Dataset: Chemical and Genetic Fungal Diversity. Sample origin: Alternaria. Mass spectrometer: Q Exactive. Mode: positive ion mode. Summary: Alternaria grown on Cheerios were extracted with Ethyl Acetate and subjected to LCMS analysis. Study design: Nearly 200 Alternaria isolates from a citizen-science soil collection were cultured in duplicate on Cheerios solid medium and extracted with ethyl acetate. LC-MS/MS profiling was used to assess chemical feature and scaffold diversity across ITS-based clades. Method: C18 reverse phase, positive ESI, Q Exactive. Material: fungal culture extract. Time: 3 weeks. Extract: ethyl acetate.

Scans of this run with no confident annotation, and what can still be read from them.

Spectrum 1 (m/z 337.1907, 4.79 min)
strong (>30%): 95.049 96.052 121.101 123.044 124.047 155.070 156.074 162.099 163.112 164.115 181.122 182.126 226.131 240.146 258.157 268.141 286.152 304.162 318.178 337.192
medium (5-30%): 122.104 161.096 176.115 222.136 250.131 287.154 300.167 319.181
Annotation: By mass alone: 163.112 C11H15O+, 123.044 C7H7O2+, 95.049 C6H7O+.

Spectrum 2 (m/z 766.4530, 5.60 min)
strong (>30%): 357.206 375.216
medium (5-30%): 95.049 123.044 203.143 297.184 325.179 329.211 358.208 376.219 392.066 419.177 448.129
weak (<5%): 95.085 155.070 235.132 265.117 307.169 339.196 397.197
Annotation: Best ion formula, uncertain: C44H64NO10+. Another ion of the same compound would help confirm this.
Assigned peaks: 95.049 = C6H7O+; 95.085 = C7H11+; 123.044 = C7H7O2+; 155.070 = C8H11O3+; 203.143 = C14H19O+; 235.132 = C14H19O3+; 297.184 = C20H25O2+; 307.169 = C21H23O2+; 325.179 = C21H25O3+; 329.211 = C21H29O3+; 339.196 = C22H27O3+; 357.206 = C22H29O4+; 375.216 = C22H31O5+

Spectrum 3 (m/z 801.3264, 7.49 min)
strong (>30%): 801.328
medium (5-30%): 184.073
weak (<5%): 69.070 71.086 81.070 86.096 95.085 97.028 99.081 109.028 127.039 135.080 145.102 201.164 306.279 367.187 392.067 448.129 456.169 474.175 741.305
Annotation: By mass alone: 127.039 C6H7O3+, 109.028 C6H5O2+, 95.085 C7H11+, 86.096 C5H12N+, 81.070 C6H9+, 71.086 C5H11+, 69.070 C5H9+.
